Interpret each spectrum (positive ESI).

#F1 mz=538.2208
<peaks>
96.0807 10 C6H10N+
108.0809 6 C7H10N+
110.0964 22 C7H12N+
120.0808 21 C8H10N+
136.0756 5 C8H10NO+
138.0914 57 C8H12NO+
148.0760 5 C9H10NO+
166.0864 100 C9H12NO2+
172.0393 23 C10H6NO2+
190.0498 10 C10H8NO3+
204.0658 17 C11H10NO3+
265.0968 9 C16H13N2O2+
273.1246 10 C15H17N2O3+
278.0665 10 C13H12NO6+
279.1135 5 C17H15N2O2+
293.0923 16 C17H13N2O3+
297.1230 5 C17H17N2O3+
307.1066 4
309.1234 5 C18H17N2O3+
313.1174 10 C17H17N2O4+
325.1180 30 C18H17N2O4+
335.1018 18 C19H15N2O4+
340.1070 5
341.1127 32 C18H17N2O5+
353.1141 36 C19H17N2O5+
478.1974 10 C26H28N3O6+ (loss of C2H4O2)
488.1832 12 C27H26N3O6+ (loss of CH6O2)
506.1924 42 C27H28N3O7+ (loss of CH4O)
</peaks>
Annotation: Likely formula C28H31N3O8 ([M+H]+, ion C28H32N3O8+). Retention time: 3.2 min.

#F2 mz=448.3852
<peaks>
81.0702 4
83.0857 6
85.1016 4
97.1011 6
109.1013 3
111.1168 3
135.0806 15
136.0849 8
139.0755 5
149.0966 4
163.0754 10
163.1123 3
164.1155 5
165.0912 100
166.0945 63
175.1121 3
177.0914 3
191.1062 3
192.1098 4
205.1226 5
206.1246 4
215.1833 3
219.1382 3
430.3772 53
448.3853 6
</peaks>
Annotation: Fragments with one fitting formula: 135.0806 C9H11O+, 97.1011 C7H13+, 83.0857 C6H11+. Retention time: 7.0 min.

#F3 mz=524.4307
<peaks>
81.0700 7 C6H9+
83.0858 7 C6H11+
85.1014 27 C6H13+
95.0856 7 C7H11+
97.1012 7 C7H13+
101.0597 25 C5H9O2+
107.0859 7 C8H11+
109.1012 7 C8H13+
115.0754 5 C6H11O2+
125.1332 4 C9H17+
127.0754 88 C7H11O2+
129.0547 100 C6H9O3+
135.1172 6 C10H15+
143.0701 4
149.1319 11 C11H17+
153.1276 4
163.1479 17 C12H19+
167.1431 4 C11H19O+
177.1638 5 C13H21+
181.1586 4 C12H21O+
195.1748 6 C13H23O+
205.1597 4
205.1948 5 C15H25+
285.3094 4
289.2890 17 C21H37+
307.2998 13 C21H39O+
372.8660 4
479.3739 25 C29H51O5+ (loss of C2H7N)
</peaks>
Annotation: Tentative composition C31H58NO5+. Retention time: 6.1 min.

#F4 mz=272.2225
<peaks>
90.0551 100 C3H8NO2+
91.9126 4
95.0854 4 C7H11+
106.8562 3
135.1140 4
156.9739 3
195.1382 28 C12H19O2+ (loss of C3H11NO)
239.0751 3
254.2472 5
255.1591 16
</peaks>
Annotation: Likely formula C15H29NO3 ([M+H]+, ion C15H30NO3+). Retention time: 5.1 min.
Chance of each structure for C15H29NO3 [M+H]+: 2-(dodecanoylamino)propanoic acid, CCCCCCCCCCCC(=O)NC(C)C(=O)O, p=0.19; N-Dodecanoyl-N-methylglycine, CCCCCCCCCCCC(=O)N(C)CC(=O)O, p=0.10; something else, p=0.71

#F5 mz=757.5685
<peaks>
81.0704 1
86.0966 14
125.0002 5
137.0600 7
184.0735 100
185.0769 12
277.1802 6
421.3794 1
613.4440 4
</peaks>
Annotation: Fragments with one fitting formula: 137.0600 C8H9O2+, 86.0966 C5H12N+. Retention time: 7.2 min.

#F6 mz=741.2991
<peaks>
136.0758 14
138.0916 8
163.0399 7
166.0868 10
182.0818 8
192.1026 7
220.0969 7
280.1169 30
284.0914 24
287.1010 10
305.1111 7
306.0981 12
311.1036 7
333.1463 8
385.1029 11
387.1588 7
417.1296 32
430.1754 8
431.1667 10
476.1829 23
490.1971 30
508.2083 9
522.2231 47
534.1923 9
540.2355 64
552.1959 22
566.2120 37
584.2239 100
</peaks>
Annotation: Fragments with one fitting formula: 166.0868 C9H12NO2+, 138.0916 C8H12NO+, 136.0758 C8H10NO+. Retention time: 3.1 min.

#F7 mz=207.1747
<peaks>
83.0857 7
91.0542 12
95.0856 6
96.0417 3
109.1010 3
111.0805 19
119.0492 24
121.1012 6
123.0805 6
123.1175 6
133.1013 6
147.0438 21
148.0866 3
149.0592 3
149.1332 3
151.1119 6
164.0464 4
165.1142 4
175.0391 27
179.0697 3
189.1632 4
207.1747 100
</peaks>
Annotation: Tentative composition C14H23O+. The call may need more than this one scan. Retention time: 3.5 min.

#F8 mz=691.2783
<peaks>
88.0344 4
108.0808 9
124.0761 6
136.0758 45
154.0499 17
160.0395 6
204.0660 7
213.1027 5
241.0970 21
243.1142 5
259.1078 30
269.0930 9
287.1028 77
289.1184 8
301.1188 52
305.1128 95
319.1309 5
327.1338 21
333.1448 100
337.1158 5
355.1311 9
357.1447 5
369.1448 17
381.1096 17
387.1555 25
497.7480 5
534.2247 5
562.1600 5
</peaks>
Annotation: Fragments with one fitting formula: 154.0499 C7H8NO3+, 136.0758 C8H10NO+, 124.0761 C7H10NO+, 108.0808 C7H10N+. Often a marker: 136.0758 (tyrosine immonium); isomers are possible. Retention time: 3.7 min.

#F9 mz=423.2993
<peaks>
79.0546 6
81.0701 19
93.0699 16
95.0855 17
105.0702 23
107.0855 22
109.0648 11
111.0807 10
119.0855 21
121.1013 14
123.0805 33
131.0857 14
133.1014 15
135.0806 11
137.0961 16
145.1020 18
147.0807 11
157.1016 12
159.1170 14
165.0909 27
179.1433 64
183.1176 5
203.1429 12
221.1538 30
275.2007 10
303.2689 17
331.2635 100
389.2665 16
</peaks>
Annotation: Fragments with one fitting formula: 159.1170 C12H15+, 157.1016 C12H13+, 137.0961 C9H13O+, 135.0806 C9H11O+, 133.1014 C10H13+, 131.0857 C10H11+, 123.0805 C8H11O+, 121.1013 C9H13+, 119.0855 C9H11+, 111.0807 C7H11O+, 109.0648 C7H9O+, 107.0855 C8H11+, 105.0702 C8H9+, 95.0855 C7H11+, 93.0699 C7H9+, 81.0701 C6H9+, 79.0546 C6H7+. Retention time: 5.3 min.

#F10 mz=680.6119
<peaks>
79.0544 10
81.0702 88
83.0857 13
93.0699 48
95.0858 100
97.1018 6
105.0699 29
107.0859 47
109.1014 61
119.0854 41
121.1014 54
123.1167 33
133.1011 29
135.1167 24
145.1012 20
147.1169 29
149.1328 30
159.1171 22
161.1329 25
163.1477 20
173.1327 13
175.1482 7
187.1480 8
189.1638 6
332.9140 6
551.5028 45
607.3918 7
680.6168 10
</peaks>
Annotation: Fragments with one fitting formula: 173.1327 C13H17+, 163.1477 C12H19+, 161.1329 C12H17+, 159.1171 C12H15+, 149.1328 C11H17+, 147.1169 C11H15+, 145.1012 C11H13+, 135.1167 C10H15+, 133.1011 C10H13+, 123.1167 C9H15+, 121.1014 C9H13+, 119.0854 C9H11+, 109.1014 C8H13+, 107.0859 C8H11+, 105.0699 C8H9+, 97.1018 C7H13+, 95.0858 C7H11+, 93.0699 C7H9+, 83.0857 C6H11+, 81.0702 C6H9+, 79.0544 C6H7+. Formula candidates: C42H83NO3P+, score 0.13; C49H78N+, score 0.10. Retention time: 7.1 min.

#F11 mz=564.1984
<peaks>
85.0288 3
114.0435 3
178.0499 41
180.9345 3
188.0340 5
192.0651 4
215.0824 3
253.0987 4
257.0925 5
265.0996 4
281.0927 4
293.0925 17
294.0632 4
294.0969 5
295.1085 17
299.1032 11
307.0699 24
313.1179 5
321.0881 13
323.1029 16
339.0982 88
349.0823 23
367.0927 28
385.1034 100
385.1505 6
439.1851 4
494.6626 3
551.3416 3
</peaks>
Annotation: Formula candidates: C29H30N3O9+, score 0.21. Retention time: 4.1 min.

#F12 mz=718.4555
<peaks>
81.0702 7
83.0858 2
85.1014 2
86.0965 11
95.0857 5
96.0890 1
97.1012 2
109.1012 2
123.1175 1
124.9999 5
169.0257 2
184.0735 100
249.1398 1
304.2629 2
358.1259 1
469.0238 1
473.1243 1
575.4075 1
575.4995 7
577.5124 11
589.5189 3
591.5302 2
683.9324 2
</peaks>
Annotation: Fragments with one fitting formula: 95.0857 C7H11+, 86.0965 C5H12N+, 81.0702 C6H9+. Retention time: 5.4 min.

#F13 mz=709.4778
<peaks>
79.0545 13 C6H7+
81.0701 31 C6H9+
83.0859 6 C6H11+
91.0541 4
93.0700 17 C7H9+
95.0856 34 C7H11+
97.1014 3
105.0700 4
107.0859 13 C8H11+
109.1014 17 C8H13+
112.9999 5
119.0858 8 C9H11+
121.1012 7 C9H13+
123.1171 6 C9H15+
133.1013 4
134.9818 49 CH5NaO4P+
135.1172 6 C10H15+
145.1007 3
147.1171 4 C11H15+
575.5082 6
597.4874 100
688.8972 4
699.4089 4
709.4758 5 C38H71NaO8P+ (precursor)
</peaks>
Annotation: Likely formula C38H71O8P ([M+Na]+, ion C38H71NaO8P+). Class: Glycerophospholipids. Retention time: 5.2 min.
Chance of each structure for C38H71O8P [M+Na]+: CCCCCC=CCC=CCCCCCCCC(=O)OC(COC(=O)CCCCCCCCCCCCCCC)COP(=O)(O)OC, p=0.30; CCCCCC=CCC=CCCCCCCCC(=O)OCC(COP(=O)(O)OC)OC(=O)CCCCCCCCCCCCCCC (in silico), p=0.05; CCCCCCC=CCC=CCCCCCCCC(=O)OC(COC(=O)CCCCCCCCCCCCCC)COP(=O)(O)OC, p=0.04; CCCCCC=CCC=CCCCCCCCCCC(=O)OC(COC(=O)CCCCCCCCCCCCC)COP(=O)(O)OC, p=0.03; something else, p=0.58

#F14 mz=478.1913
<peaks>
81.0700 6 C6H9+
93.0703 10 C7H9+
99.0005 6
107.0858 22 C8H11+
121.0649 7 C8H9O+
121.1011 8 C9H13+
135.0808 9 C9H11O+
147.1172 8 C11H15+
163.0247 7 C5H7O6+
167.0853 9 C13H11+
171.1167 11 C13H15+
175.1121 9 C12H15O+
189.1278 23 C13H17O+
195.0807 29 C14H11O+
199.1120 23 C14H15O+
207.1382 10 C13H19O2+
217.1237 67
235.1331 100 C14H19O3+
253.1436 31 C14H21O4+
280.0014 7
321.1318 8
434.1891 54
</peaks>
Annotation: Tentative composition C20H32NO12+. Retention time: 3.2 min.

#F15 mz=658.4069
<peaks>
79.0543 12 C6H7+
81.0702 31 C6H9+
85.0649 5 C5H9O+
91.1013 3
93.0701 12 C7H9+
95.0857 29 C7H11+
105.0702 3
107.0858 12 C8H11+
119.0855 4 C9H11+
121.1014 13 C9H13+
133.1009 6 C10H13+
135.1166 6 C10H15+
147.1169 7 C11H15+
165.1273 6 C11H17O+
208.1696 12 C13H22NO+
226.1800 6 C13H24NO2+
243.9365 3
335.2555 3
380.1841 5 C16H31NO7P+
382.9178 3
517.3890 100 C32H53O5+
640.4023 11
658.4160 20 C34H61NO9P+ (precursor)
</peaks>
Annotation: Tentative composition C34H61NO9P+. Retention time: 5.4 min.

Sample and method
Sample origin: Cucumis melo (melon)
Mass spectrometer: Q Exactive
This injection: time: 5 days; treatment: Bacillus subtilis triple mutant alone; material: leaves
Study: bacterized leaves
Repository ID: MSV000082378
